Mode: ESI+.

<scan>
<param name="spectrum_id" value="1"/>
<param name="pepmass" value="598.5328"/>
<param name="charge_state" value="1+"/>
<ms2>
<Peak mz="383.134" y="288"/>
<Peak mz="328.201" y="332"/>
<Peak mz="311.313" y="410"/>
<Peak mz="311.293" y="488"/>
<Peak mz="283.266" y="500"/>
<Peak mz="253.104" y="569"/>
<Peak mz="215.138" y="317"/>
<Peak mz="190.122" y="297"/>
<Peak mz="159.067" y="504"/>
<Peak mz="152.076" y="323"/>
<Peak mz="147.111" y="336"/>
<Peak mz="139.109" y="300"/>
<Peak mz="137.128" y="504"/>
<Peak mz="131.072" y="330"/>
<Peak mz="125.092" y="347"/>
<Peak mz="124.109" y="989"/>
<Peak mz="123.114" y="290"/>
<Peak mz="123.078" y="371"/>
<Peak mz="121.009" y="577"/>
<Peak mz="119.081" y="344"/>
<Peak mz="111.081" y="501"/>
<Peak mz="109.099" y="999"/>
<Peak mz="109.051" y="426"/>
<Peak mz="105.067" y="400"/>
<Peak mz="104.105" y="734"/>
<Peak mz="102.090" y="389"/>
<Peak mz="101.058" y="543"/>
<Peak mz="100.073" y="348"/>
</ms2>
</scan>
Small ions: 147.111 C6H15N2O2+. No confident formula. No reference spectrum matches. RT = 10.7 min CE 45.

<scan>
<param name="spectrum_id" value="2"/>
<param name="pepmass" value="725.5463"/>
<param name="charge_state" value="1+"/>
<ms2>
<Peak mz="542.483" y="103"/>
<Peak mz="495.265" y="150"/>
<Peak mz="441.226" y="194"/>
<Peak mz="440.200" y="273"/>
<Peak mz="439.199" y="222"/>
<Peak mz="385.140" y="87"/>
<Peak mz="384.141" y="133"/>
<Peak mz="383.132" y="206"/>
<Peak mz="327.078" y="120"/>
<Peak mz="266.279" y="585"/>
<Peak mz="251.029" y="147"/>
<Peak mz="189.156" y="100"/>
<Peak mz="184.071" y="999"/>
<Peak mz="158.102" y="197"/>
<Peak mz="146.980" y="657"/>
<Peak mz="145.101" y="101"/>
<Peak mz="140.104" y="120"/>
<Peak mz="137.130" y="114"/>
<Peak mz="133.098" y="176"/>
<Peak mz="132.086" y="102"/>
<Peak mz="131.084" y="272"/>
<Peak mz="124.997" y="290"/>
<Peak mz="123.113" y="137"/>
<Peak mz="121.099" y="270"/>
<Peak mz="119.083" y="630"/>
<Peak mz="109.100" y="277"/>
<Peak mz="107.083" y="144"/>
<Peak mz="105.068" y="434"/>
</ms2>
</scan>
Small ions: 145.101 C11H13+, 131.084 C10H11+, 121.099 C9H13+, 109.100 C8H13+, 105.068 C8H9+. No confident formula. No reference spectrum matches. RT = 10.9 min CE 56.

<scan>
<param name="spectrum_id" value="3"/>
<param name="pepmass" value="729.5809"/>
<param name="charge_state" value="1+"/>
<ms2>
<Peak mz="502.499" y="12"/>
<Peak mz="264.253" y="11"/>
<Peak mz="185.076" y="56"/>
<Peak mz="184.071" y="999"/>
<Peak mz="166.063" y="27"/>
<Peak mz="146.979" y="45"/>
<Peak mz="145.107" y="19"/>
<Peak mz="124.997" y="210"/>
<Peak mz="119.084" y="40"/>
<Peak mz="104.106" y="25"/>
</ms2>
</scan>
Composition C41H82N2O6P+; not identified further. RT = 10.8 min CE 55.9.

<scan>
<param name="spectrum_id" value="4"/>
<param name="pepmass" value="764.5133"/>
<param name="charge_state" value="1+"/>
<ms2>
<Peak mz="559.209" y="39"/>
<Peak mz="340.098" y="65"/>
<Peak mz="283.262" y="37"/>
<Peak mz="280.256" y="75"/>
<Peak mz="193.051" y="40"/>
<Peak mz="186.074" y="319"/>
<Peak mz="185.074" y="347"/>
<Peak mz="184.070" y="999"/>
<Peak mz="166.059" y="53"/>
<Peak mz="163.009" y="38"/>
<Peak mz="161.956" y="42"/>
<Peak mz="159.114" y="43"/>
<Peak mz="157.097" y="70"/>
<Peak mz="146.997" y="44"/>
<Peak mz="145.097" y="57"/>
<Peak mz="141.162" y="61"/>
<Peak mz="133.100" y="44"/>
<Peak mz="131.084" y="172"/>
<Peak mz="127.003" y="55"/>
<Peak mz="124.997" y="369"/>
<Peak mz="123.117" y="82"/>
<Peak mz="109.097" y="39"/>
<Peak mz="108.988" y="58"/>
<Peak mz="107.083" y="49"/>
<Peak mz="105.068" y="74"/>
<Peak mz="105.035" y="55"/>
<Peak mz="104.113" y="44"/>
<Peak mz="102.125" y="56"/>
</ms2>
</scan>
Composition C43H75NO8P+; not identified further. This scan alone may not settle the call. RT = 10.9 min CE 58.7.

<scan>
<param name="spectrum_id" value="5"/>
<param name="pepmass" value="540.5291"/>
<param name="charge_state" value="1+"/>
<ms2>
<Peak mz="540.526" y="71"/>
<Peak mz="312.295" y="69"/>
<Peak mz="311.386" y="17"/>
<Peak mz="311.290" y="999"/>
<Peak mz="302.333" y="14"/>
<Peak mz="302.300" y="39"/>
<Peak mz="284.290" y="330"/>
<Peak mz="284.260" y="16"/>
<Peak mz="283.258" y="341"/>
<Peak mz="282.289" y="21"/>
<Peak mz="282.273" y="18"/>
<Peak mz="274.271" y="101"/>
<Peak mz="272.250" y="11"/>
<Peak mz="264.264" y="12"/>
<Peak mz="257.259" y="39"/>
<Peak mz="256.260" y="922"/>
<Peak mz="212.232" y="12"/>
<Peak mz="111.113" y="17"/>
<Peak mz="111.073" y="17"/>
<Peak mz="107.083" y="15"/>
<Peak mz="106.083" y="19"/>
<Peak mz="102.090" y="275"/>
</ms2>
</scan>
Composition C34H70NO3+; not identified further. This scan alone may not settle the call. RT = 10.8 min CE 41.
Peak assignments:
540.526: C34H70NO3+ (precursor)
311.290: C20H39O2+
274.271: C16H36NO2+
256.260: C16H34NO+
102.090: C5H12NO+

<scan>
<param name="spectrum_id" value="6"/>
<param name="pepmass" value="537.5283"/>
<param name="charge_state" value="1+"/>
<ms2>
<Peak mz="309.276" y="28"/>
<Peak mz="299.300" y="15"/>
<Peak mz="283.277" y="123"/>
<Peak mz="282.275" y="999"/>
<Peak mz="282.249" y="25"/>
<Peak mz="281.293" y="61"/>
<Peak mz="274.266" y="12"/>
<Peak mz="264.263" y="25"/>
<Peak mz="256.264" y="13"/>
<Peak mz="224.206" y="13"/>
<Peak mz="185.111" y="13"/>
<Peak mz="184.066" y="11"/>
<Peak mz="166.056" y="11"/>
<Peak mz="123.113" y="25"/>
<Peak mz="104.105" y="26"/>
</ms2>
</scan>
Best ion formula, uncertain: C34H69N2O2+. This scan alone may not settle the call. Some main peaks are unassigned, so the spectrum may be mixed. RT = 10.8 min CE 41.

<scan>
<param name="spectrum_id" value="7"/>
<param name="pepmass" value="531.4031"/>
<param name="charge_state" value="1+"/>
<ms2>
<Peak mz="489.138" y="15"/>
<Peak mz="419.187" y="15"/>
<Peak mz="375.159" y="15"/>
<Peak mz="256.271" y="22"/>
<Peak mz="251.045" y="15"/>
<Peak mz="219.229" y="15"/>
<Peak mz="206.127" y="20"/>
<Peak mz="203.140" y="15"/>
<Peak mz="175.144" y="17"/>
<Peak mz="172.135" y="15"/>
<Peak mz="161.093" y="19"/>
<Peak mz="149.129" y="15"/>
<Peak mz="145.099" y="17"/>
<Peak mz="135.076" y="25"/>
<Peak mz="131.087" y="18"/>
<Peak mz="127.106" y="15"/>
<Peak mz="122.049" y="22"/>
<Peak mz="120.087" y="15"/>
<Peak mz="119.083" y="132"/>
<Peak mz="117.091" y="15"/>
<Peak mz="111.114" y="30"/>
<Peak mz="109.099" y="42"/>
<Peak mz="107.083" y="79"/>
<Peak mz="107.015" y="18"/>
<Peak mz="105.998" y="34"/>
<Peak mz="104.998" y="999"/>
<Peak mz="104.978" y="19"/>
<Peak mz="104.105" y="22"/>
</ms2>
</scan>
Best ion formula, uncertain: C30H59O5S+. This scan alone may not settle the call. RT = 10.5 min CE 40.

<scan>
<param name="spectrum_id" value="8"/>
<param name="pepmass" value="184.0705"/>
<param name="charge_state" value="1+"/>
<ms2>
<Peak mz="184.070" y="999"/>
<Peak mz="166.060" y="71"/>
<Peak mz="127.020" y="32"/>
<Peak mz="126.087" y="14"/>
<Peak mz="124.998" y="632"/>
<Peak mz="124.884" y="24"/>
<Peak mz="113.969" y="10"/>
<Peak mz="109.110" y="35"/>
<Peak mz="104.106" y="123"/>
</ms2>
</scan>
Mass differences fit H2O to 166.060, C3H9N to 124.998. Formula candidates: C7H10N3O3+ (score 0.87, explains 49%). The first would be C7H9N3O3 as [M+H]+. If C7H10N3O3+: fragment formulas: 166.060 C7H8N3O2+, 124.998 C4HN2O3+. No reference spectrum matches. RT = 10.7 min CE 12.

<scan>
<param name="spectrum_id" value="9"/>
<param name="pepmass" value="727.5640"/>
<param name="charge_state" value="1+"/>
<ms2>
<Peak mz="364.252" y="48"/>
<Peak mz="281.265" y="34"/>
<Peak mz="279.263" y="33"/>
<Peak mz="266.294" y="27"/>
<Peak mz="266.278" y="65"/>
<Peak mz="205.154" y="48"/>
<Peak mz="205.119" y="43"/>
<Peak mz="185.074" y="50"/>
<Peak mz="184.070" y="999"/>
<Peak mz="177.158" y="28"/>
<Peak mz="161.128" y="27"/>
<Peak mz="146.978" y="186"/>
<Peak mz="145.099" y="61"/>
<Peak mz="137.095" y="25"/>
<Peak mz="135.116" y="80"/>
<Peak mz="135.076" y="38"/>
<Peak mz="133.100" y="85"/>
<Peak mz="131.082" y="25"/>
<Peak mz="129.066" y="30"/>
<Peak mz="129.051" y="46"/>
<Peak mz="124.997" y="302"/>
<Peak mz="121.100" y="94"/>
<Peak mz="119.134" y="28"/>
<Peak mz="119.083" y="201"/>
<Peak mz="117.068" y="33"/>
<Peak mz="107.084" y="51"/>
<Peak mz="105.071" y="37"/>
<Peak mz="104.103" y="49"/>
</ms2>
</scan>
Small ions: 135.116 C10H15+, 133.100 C10H13+, 121.100 C9H13+. No confident formula. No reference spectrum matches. RT = 10.9 min CE 56.

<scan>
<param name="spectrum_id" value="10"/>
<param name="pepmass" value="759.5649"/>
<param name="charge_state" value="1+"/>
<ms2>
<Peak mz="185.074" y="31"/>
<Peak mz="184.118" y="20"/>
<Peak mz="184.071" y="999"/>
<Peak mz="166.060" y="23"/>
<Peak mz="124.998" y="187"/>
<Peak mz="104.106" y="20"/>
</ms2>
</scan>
Probably PC 34:2, C42H80NO8P, as [M+H]+. What was isolated is the M+1 isotope of that ion. RT = 10.9 min CE 58.3.

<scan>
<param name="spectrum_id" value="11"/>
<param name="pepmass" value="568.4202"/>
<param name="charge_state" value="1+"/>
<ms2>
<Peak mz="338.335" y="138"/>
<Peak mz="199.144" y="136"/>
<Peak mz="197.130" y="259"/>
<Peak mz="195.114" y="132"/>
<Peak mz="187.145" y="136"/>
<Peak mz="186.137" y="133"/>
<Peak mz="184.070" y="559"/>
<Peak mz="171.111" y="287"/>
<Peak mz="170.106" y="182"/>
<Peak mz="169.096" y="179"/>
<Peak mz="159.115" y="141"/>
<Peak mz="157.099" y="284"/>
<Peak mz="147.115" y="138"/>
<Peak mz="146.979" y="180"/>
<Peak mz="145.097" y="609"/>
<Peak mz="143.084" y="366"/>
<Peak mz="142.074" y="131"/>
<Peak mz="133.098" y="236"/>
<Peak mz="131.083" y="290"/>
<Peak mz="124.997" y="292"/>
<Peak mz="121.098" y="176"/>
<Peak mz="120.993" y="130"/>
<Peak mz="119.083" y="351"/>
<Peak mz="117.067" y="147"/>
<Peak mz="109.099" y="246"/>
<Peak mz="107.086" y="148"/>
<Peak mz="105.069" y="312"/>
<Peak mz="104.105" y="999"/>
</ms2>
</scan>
Small ions: 147.115 C11H15+, 143.084 C11H11+, 107.086 C8H11+, 105.069 C8H9+. No confident formula. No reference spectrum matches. RT = 10.7 min CE 43.

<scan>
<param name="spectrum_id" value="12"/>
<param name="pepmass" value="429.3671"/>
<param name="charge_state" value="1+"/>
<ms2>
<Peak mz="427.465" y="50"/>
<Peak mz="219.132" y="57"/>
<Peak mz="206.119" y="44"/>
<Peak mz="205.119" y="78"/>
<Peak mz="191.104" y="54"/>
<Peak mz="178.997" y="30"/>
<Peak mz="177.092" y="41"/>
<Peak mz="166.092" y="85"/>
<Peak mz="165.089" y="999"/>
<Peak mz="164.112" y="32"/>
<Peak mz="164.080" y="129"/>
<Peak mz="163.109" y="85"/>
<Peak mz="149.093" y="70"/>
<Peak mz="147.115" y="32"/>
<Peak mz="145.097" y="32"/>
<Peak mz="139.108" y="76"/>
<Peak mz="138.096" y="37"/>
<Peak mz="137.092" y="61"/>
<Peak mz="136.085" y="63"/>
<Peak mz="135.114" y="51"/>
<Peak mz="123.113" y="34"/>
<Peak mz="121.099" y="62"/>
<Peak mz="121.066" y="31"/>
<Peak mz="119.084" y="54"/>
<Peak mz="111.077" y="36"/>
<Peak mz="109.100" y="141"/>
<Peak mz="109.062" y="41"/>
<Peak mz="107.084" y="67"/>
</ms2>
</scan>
Best ion formula, uncertain: C29H49O2+. This scan alone may not settle the call. Some main peaks are unassigned, so the spectrum may be mixed. RT = 10.4 min CE 32.

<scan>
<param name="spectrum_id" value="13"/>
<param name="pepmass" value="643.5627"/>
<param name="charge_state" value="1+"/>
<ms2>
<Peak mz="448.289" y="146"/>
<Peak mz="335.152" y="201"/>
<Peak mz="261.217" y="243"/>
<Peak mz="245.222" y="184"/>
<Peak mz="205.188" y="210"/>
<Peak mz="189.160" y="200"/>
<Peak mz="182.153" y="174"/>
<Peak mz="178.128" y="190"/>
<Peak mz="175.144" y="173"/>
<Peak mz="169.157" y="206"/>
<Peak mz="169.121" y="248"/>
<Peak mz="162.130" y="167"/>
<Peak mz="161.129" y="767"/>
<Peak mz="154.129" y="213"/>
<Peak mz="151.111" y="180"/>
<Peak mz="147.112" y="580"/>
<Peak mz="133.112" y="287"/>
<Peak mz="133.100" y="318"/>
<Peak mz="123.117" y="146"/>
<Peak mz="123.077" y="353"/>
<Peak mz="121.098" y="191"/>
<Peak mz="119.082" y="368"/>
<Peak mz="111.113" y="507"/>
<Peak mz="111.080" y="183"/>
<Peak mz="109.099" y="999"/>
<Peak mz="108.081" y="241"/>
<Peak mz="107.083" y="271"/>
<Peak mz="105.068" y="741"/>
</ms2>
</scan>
Best ion formula, uncertain: C42H75O4+. Some main peaks are unassigned, so the spectrum may be mixed. RT = 10.5 min CE 49.

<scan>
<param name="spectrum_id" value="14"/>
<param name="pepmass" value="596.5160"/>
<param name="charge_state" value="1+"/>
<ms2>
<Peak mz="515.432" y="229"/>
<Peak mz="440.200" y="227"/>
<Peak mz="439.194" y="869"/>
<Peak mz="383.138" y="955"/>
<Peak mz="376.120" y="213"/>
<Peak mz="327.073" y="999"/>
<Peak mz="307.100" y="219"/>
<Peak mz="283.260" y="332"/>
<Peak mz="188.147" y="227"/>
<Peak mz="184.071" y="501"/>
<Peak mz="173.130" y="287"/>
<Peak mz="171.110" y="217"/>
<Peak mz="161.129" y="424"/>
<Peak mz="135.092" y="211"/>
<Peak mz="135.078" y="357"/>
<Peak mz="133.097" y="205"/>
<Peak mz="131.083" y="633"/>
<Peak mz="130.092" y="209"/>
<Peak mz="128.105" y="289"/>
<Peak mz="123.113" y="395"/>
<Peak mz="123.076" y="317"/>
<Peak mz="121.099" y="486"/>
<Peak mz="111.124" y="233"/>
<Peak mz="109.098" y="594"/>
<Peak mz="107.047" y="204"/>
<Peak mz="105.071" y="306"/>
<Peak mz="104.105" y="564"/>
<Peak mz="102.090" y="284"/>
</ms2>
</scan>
No confident formula. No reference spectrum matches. RT = 10.5 min CE 45.

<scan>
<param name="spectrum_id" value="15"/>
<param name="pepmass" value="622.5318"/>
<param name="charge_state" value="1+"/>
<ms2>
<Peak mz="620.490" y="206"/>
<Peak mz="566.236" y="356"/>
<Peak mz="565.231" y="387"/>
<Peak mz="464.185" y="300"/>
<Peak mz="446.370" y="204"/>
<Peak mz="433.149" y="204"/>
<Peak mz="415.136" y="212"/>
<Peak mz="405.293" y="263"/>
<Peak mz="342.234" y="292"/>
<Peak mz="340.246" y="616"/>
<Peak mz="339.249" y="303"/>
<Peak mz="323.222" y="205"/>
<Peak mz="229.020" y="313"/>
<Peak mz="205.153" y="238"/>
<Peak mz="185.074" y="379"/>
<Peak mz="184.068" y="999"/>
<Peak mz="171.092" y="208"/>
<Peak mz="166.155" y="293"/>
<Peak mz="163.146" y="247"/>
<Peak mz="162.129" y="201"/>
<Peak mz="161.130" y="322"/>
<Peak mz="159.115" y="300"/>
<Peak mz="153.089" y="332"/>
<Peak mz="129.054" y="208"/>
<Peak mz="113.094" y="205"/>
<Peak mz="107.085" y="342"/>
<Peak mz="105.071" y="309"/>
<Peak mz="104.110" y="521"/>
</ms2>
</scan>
Best ion formula, uncertain: C38H72NO5+. This scan alone may not settle the call. Some main peaks are unassigned, so the spectrum may be mixed. RT = 10.4 min CE 47.

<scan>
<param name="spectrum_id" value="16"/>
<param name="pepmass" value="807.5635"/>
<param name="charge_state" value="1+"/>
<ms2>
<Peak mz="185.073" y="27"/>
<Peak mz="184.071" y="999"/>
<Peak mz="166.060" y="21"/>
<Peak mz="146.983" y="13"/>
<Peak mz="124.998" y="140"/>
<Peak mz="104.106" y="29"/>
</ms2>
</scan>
Probably PC 38:6, C46H80NO8P, as [M+H]+. What was isolated is the M+1 isotope of that ion. RT = 10.9 min CE 62.

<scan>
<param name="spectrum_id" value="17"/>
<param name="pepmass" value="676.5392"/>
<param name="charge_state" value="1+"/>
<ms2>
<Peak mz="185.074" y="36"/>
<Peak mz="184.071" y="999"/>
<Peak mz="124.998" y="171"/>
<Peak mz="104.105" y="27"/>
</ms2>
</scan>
Probably SM 32:1;O2, C37H75N2O6P, as [M+H]+. What was isolated is the M+1 isotope of that ion. RT = 10.6 min CE 52.

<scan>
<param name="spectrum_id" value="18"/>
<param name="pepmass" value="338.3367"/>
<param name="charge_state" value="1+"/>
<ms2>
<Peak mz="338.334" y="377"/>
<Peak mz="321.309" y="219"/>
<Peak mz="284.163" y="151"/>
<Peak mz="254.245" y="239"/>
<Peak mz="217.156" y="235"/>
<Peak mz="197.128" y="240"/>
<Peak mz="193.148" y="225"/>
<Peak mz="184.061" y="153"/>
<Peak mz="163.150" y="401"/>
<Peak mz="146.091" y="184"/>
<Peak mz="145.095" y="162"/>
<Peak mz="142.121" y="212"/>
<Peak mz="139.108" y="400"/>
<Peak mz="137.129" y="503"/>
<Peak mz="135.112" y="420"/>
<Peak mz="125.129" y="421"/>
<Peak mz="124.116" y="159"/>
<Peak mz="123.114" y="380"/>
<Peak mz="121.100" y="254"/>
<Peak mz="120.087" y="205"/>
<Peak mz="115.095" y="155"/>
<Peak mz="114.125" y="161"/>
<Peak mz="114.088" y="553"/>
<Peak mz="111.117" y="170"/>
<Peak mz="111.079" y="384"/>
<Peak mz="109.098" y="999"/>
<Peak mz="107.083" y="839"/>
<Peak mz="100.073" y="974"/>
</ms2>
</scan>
Mass differences fit NH3 to 321.309. Small ions: 121.100 C9H13+. No confident formula. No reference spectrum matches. RT = 10.7 min CE 24.6.

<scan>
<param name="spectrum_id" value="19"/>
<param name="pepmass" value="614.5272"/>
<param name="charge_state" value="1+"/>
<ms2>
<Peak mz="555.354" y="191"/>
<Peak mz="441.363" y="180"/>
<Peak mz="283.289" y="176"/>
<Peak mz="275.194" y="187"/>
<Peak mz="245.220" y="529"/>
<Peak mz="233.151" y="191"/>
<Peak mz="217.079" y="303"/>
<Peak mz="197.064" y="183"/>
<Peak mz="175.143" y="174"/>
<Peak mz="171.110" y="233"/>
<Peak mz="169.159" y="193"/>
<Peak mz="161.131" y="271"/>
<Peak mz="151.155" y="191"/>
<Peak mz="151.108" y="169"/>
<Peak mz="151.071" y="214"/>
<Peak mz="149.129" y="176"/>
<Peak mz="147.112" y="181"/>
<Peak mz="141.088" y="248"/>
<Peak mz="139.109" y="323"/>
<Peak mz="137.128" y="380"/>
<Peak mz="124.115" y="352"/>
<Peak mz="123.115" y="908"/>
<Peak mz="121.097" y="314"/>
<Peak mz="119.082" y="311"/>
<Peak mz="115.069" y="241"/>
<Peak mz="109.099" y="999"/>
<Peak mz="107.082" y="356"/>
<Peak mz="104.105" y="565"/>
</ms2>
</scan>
Small ions: 161.131 C12H17+, 109.099 C8H13+, 104.105 C5H14NO+. Often a marker: 104.105 (choline); isomers are possible. No confident formula. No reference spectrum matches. RT = 10.4 min CE 46.7.

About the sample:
Source: Homo sapiens
Instrument: Agilent 6550 QTOF
This injection: clinical group: unexplained infertility; method: RPLC positive mode; material: follicular fluid; fertility status: UI; sample source: Follicular fluid
Project: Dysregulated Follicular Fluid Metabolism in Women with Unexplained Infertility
